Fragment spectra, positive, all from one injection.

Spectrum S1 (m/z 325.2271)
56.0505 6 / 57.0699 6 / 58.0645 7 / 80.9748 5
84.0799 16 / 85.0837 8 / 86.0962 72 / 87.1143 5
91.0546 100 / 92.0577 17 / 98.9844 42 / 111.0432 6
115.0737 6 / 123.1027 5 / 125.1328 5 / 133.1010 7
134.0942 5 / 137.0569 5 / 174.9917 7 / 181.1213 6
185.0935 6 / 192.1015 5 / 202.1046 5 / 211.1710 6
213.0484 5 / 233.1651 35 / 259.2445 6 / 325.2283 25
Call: [M]+ of C21H29N2O, probably Denatonium, CC[N+](CC)(CC(=O)Nc1c(C)cccc1C)Cc1ccccc1. Class: Carboxylic acids and derivatives. (p = 0.86). Elutes at 22.5 min.
Candidates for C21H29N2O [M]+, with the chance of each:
- Denatonium, CC[N+](CC)(CC(=O)Nc1c(C)cccc1C)Cc1ccccc1 (86%)
- not listed (14%)
Annotated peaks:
- 325.2283: precursor
- 233.1651: C14H21N2O+ (C7H8 lost)
- 133.1010: C10H13+ (C11H16N2O lost)
- 125.1328: C9H17+
- 91.0546: C7H7+ benzyl/tropylium
- 86.0962: C5H12N+
- 84.0799: C5H10N+
- 58.0645: C3H8N+
- 57.0699: C4H9+

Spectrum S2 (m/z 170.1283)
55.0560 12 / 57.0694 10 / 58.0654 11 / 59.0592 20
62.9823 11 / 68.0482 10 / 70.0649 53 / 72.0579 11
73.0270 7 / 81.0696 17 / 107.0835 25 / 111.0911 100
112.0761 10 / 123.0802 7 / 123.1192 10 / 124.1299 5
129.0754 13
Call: Ion C8H16N3O+, likely [M+H]+ of C8H15N3O; structure open. (p = 0.73). Elutes at 21.0 min.
Annotated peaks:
- 112.0761: C6H10NO+ (C2H6N2 lost)
- 111.0911: C6H11N2+ (C2H5NO lost)
- 81.0696: C6H9+ (C2H7N3O lost)
- 70.0649: C4H8N+ (C4H8N2O lost)
- 58.0654: C3H8N+ (C5H8N2O lost)
- 57.0694: C4H9+ (C4H7N3O lost)

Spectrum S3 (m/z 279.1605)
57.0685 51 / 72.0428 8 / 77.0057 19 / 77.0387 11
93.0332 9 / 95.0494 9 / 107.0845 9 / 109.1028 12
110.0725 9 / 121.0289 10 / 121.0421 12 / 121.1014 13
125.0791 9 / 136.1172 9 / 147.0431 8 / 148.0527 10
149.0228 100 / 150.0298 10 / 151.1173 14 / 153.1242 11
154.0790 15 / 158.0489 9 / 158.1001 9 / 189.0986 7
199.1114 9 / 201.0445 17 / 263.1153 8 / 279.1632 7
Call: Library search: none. No formula scored well. Fragments with one fitting formula: 121.1014 C9H13+, 95.0494 C6H7O+, 93.0332 C6H5O+, 77.0387 C6H5+. Elutes at 21.8 min.

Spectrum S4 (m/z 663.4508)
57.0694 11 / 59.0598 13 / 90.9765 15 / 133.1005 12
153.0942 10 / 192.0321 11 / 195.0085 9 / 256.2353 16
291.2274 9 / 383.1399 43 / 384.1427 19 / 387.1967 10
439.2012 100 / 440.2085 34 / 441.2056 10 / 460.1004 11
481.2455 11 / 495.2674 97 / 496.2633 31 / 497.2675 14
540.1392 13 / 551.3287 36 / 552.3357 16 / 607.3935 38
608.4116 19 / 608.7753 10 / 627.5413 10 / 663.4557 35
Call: [M+H]+ of C42H63O4P; a weak lead is Tris(2,4-di-tert-butylphenyl)phosphate, CC(C)(C)c1ccc(OP(=O)(Oc2ccc(C(C)(C)C)cc2C(C)(C)C)Oc2ccc(C(C)(C)C)cc2C(C)(C)C)c(C(C)(C)C)c1 or something close to it. Elutes at 22.0 min.

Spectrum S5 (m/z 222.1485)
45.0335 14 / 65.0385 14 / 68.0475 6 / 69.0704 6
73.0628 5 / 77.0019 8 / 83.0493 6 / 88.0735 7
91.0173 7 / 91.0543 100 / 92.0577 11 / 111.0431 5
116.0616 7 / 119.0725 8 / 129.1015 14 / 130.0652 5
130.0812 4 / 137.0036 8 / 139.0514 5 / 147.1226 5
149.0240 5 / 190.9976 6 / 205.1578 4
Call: Ion formula probably C13H20NO2+. (p = 0.80). Elutes at 22.1 min.
Annotated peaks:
- 111.0431: C6H7O2+ (C7H13N lost)
- 91.0543: C7H7+ (C6H13NO2 lost)
- 83.0493: C5H7O+ (C8H13NO lost)
- 69.0704: C5H9+ (C8H11NO2 lost)
- 65.0385: C5H5+ (C8H15NO2 lost)
- 45.0335: C2H5O+ (C11H15NO lost)

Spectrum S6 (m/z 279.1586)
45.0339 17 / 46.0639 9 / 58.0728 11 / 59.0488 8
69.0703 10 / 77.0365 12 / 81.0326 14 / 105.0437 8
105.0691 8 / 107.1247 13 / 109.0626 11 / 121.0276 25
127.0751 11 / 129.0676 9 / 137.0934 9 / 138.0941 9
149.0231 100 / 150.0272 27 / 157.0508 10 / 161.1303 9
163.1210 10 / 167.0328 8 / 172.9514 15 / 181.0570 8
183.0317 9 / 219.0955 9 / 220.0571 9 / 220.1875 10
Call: Ion C16H23O4+, likely [M+H]+ of C16H22O4; structure open. (p = 0.73). Elutes at 22.3 min.
Annotated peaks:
- 167.0328: C8H7O4+ (C8H16 lost)
- 149.0231: C8H5O3+ (C8H18O lost)
- 127.0751: C7H11O2+ (C9H12O2 lost)
- 121.0276: C7H5O2+ (C9H18O2 lost)
- 105.0691: C8H9+ (C8H14O4 lost)
- 81.0326: C5H5O+ (C11H18O3 lost)
- 69.0703: C5H9+
- 59.0488: C3H7O+
- 45.0339: C2H5O+

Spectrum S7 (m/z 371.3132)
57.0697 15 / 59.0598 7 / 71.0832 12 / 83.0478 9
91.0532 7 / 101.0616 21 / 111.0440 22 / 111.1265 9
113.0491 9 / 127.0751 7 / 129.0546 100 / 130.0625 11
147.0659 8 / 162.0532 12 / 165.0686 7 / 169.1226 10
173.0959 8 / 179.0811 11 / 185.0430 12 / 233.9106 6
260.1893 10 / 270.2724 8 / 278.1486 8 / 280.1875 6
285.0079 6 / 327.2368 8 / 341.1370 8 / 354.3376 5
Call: Ion formula probably C22H43O4+. (p = 0.54). Elutes at 22.2 min.
Annotated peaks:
- 169.1226: C10H17O2+
- 147.0659: C6H11O4+
- 129.0546: C6H9O3+
- 127.0751: C7H11O2+
- 111.0440: C6H7O2+
- 91.0532: C7H7+
- 57.0697: C4H9+

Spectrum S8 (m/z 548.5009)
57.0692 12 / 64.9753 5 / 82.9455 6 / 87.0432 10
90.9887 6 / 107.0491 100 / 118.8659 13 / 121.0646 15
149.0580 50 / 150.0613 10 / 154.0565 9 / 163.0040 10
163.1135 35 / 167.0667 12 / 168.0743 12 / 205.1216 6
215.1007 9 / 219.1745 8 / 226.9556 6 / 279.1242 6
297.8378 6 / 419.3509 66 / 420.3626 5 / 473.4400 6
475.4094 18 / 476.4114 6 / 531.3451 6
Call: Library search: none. No formula scored well. Fragments with one fitting formula: 121.0646 C8H9O+, 107.0491 C7H7O+, 87.0432 C4H7O2+, 57.0692 C4H9+. Elutes at 22.7 min.

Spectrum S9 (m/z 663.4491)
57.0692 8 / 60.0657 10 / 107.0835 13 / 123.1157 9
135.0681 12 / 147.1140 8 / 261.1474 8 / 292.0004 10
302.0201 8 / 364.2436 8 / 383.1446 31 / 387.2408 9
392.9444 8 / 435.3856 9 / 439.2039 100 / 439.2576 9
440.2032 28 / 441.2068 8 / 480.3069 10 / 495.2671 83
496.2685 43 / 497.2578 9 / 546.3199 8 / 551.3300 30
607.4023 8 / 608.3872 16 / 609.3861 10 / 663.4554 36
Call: Composition C42H64O4P+; not identified further. This scan alone may not settle the call. Elutes at 22.7 min.

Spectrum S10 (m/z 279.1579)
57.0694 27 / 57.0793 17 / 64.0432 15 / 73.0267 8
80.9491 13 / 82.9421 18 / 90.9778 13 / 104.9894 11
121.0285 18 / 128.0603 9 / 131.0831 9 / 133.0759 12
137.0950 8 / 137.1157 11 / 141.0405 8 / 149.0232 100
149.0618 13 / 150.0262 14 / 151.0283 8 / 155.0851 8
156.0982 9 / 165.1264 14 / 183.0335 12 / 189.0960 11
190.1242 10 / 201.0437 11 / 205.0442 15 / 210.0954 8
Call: Ion C16H23O4+, likely [M+H]+ of C16H22O4; structure open. Elutes at 21.3 min.

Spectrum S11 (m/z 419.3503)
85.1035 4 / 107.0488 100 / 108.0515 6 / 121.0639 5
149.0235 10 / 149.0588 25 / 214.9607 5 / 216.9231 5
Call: Ion C27H47O3+, likely [M+H]+ of C27H46O3; structure open. This scan alone may not settle the call. (p = 0.92). Elutes at 21.0 min.
Candidates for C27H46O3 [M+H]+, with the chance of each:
- octadecyl 3-(4-hydroxyphenyl)propanoate, CCCCCCCCCCCCCCCCCCOC(=O)CCc1ccc(O)cc1 (30%)
- 3-(4-octadecoxyphenyl)propanoic acid, CCCCCCCCCCCCCCCCCCOc1ccc(CCC(=O)O)cc1 (3%)
- not listed (67%)
Annotated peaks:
- 149.0588: C9H9O2+
- 121.0639: C8H9O+
- 107.0488: C7H7O+

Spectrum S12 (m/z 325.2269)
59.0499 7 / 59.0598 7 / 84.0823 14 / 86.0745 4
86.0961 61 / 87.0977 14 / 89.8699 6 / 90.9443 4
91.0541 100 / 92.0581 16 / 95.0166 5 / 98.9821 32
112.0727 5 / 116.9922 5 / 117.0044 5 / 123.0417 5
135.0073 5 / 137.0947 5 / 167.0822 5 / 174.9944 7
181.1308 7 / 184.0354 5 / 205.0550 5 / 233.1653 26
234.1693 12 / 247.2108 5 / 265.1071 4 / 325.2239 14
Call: [M]+ of C21H29N2O, probably Denatonium, CC[N+](CC)(CC(=O)Nc1c(C)cccc1C)Cc1ccccc1. Class: Carboxylic acids and derivatives. This scan alone may not settle the call. (p = 0.81). Elutes at 21.4 min.
Candidates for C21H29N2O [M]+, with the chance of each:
- Denatonium, CC[N+](CC)(CC(=O)Nc1c(C)cccc1C)Cc1ccccc1 (81%)
- not listed (19%)
Annotated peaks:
- 325.2239: precursor
- 233.1653: C14H21N2O+ (C7H8 lost)
- 91.0541: C7H7+ benzyl/tropylium
- 86.0961: C5H12N+
- 59.0598: C2H7N2+
- 59.0499: C3H7O+

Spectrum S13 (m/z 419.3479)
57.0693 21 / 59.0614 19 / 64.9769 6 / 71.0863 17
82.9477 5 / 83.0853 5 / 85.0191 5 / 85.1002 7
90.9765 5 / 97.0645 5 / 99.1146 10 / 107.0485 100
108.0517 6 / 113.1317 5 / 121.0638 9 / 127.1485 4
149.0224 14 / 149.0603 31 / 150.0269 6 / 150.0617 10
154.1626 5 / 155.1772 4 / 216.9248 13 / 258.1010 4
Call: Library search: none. No formula scored well. Fragments with one fitting formula: 97.0645 C6H9O+, 83.0853 C6H11+, 57.0693 C4H9+. Elutes at 22.3 min.

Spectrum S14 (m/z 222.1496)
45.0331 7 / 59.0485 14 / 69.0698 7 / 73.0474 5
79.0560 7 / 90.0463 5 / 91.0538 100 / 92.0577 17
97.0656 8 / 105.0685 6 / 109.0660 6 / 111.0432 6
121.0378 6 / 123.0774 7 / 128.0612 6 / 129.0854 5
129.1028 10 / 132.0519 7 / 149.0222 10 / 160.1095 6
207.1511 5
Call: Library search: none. No formula scored well. Fragments with one fitting formula: 91.0538 C7H7+, 69.0698 C5H9+, 59.0485 C3H7O+, 45.0331 C2H5O+. Elutes at 22.6 min.

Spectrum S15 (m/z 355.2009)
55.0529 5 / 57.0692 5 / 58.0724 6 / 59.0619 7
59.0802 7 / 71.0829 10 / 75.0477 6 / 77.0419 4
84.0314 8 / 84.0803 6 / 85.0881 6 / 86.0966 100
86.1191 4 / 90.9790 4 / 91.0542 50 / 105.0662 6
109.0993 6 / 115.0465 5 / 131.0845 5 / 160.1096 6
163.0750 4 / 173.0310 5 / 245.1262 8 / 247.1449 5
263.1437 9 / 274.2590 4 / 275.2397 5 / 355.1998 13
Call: Ion formula probably C21H27N2O3+. (p = 0.80). Elutes at 22.7 min.
Annotated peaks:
- 355.1998: precursor
- 263.1437: C19H19O+ (C2H8N2O2 lost)
- 163.0750: C10H11O2+ (C11H16N2O lost)
- 131.0845: C10H11+
- 105.0662: C3H9N2O2+
- 91.0542: C7H7+
- 86.0966: C5H12N+
- 84.0803: C5H10N+
- 57.0692: C4H9+

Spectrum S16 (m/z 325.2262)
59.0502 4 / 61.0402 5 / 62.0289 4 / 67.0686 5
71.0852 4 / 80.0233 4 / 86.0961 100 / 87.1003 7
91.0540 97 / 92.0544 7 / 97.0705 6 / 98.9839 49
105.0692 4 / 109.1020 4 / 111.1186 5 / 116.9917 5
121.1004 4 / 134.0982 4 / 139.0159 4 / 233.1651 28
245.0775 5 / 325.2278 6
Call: [M]+ of C21H29N2O, probably Denatonium, CC[N+](CC)(CC(=O)Nc1c(C)cccc1C)Cc1ccccc1. (p = 0.86). Elutes at 22.1 min.
Candidates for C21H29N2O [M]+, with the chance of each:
- Denatonium, CC[N+](CC)(CC(=O)Nc1c(C)cccc1C)Cc1ccccc1 (86%)
- not listed (14%)
Annotated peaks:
- 325.2278: precursor
- 233.1651: C14H21N2O+ (C7H8 lost)
- 121.1004: C9H13+
- 105.0692: C8H9+ (piece *c1c(C)cccc1C)
- 91.0540: C7H7+ benzyl/tropylium
- 86.0961: C5H12N+
- 71.0852: C5H11+

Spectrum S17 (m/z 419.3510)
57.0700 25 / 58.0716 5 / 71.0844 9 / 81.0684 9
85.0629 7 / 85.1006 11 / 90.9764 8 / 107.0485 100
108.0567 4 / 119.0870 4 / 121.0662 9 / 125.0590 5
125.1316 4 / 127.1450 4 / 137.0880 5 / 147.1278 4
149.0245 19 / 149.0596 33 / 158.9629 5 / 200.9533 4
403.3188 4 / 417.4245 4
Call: Ion C27H47O3+, likely [M+H]+ of C27H46O3; structure open. Class: Fatty Acyls. (p = 0.94). Elutes at 21.8 min.
Candidates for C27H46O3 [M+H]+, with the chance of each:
- octadecyl 3-(4-hydroxyphenyl)propanoate, CCCCCCCCCCCCCCCCCCOC(=O)CCc1ccc(O)cc1 (29%)
- not listed (71%)
Annotated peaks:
- 403.3188: C26H43O3+ (CH4 lost)
- 149.0596: C9H9O2+
- 125.1316: C9H17+
- 125.0590: C7H9O2+
- 107.0485: C7H7O+
- 85.1006: C6H13+
- 57.0700: C4H9+

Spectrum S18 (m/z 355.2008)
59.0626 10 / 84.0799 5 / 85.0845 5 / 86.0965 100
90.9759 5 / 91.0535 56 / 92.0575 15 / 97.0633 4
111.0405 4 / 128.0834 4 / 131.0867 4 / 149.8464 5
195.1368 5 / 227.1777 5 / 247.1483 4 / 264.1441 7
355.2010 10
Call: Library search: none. Tentative formulas, best first: C21H27N2O3+ (score 0.72, explains 51%). If right, neutral C21H26N2O3, [M+H]+. If C21H27N2O3+: fragment formulas: 247.1483 C19H19+, 195.1368 C12H19O2+, 91.0535 C7H7+, 86.0965 C5H12N+, 84.0799 C5H10N+. Elutes at 22.1 min.

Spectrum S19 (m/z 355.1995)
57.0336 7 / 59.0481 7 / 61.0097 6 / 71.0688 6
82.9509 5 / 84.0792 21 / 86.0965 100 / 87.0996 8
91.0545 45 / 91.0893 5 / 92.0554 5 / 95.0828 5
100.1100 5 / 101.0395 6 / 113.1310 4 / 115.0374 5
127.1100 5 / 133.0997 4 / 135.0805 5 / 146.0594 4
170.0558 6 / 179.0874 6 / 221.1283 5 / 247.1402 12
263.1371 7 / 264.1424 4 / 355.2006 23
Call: Ion formula probably C21H27N2O3+. This scan alone may not settle the call. (p = 0.79). Elutes at 21.6 min.
Annotated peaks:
- 355.2006: precursor
- 221.1283: C12H17N2O2+ (C9H10O lost)
- 146.0594: C9H8NO+
- 135.0805: C9H11O+
- 91.0545: C7H7+
- 86.0965: C5H12N+
- 59.0481: C3H7O+
- 57.0336: C3H5O+

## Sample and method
Organism: Nepenthes x ventrata
Acquired on: Bruker Daltonics maXis series
Method: diluted 1:10 injection, positive mode
Extract: non-polar (MTBE)
Treatment: fed Drosophila melanogaster
Material: pitcher tissue
Time: 72 h
Title: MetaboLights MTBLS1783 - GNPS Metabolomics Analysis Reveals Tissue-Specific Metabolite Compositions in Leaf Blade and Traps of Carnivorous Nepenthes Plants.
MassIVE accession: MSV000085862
